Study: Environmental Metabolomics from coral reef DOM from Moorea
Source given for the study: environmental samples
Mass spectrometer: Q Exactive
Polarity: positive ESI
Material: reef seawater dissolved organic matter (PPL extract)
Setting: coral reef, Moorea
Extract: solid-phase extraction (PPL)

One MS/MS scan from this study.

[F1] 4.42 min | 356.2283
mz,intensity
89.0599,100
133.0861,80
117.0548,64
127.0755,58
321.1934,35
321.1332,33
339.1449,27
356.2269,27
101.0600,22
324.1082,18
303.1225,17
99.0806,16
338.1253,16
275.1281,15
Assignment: C15H34NO8+; most likely C15H30O8 as [M+NH4]+. No structure assigned. This scan alone may not settle the call. (p = 0.84).
Assigned peaks: 89.0599 = C4H9O2+; 99.0806 = C6H11O+; 101.0600 = C5H9O2+; 117.0548 = C5H9O3+; 127.0755 = C7H11O2+; 133.0861 = C6H13O3+; 356.2269 = C15H34NO8+ precursor
